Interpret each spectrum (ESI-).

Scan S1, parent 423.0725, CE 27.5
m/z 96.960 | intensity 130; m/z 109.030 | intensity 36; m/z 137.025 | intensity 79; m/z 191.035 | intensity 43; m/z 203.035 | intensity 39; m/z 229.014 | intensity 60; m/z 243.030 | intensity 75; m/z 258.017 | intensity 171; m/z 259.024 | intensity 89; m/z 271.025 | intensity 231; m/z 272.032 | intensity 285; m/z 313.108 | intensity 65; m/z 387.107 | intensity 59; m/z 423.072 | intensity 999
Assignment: Tentatively O=c1oc2cc(O)c3c(c2c2cc(O)c(O)cc12)OC(c1ccc(O)c(O)c1)C(O)C3 or a related isomer (C22H16O9, [M-H]-).
Peak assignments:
- 109.030 C6H5O2-
- 137.025 C7H5O3-
- 191.035 C10H7O4-
- 203.035 C11H7O4-
- 243.030 C13H7O5- (loss of C9H8O4)
- 259.024 C13H7O6- (loss of C9H8O3)
- 272.032 C14H8O6-•
- 423.072 precursor
Structure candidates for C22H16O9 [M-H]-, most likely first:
- O=c1oc2cc(O)c3c(c2c2cc(O)c(O)cc12)OC(c1ccc(O)c(O)c1)C(O)C3 (0.39)
- something else (0.61)

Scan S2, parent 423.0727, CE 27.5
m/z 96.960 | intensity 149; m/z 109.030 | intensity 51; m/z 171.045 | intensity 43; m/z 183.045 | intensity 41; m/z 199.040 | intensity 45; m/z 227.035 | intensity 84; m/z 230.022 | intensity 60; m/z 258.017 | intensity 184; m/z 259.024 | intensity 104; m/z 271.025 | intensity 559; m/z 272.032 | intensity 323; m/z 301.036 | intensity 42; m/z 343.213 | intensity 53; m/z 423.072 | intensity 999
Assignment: Tentatively O=c1oc2cc(O)c3c(c2c2cc(O)c(O)cc12)OC(c1ccc(O)c(O)c1)C(O)C3 or a related isomer (C22H16O9, [M-H]-).
Peak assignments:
- 109.030 C6H5O2-
- 171.045 C11H7O2-
- 183.045 C12H7O2-
- 199.040 C12H7O3-
- 227.035 C13H7O4- (loss of C9H8O5)
- 259.024 C13H7O6- (loss of C9H8O3)
- 272.032 C14H8O6-•
- 301.036 C15H9O7- (loss of C7H6O2)
- 423.072 precursor
Structure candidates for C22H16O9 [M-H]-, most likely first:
- O=c1oc2cc(O)c3c(c2c2cc(O)c(O)cc12)OC(c1ccc(O)c(O)c1)C(O)C3 (0.39)
- something else (0.61)

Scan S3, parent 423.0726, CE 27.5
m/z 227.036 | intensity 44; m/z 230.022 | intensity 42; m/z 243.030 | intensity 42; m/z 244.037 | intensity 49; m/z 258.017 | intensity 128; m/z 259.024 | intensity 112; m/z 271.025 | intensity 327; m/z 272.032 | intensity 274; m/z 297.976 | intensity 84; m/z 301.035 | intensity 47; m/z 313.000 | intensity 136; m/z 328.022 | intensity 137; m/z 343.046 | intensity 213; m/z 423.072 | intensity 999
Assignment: Tentatively O=c1oc2cc(O)c3c(c2c2cc(O)c(O)cc12)OC(c1ccc(O)c(O)c1)C(O)C3 (C22H16O9, [M-H]-).
Peak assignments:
- 227.036 C13H7O4- (loss of C9H8O5)
- 243.030 C13H7O5- (loss of C9H8O4)
- 244.037 C13H8O5-•
- 259.024 C13H7O6- (loss of C9H8O3)
- 272.032 C14H8O6-•
- 301.035 C15H9O7- (loss of C7H6O2)
- 343.046 C17H11O8- (loss of C5H4O)
- 423.072 precursor
Structure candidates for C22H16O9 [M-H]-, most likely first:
- O=c1oc2cc(O)c3c(c2c2cc(O)c(O)cc12)OC(c1ccc(O)c(O)c1)C(O)C3 (0.63)
- O=c1oc2c3c(cc(O)c2c2cc(O)c(O)cc12)OC(c1ccc(O)c(O)c1)C(O)C3 (in silico) (0.04)
- something else (0.33)

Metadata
Source given for the study: Callistemon rigidus
Instrument: Q Exactive
Dataset: Reference metabolome of Callistemon rigidus, several tissues, redundant spectra removed
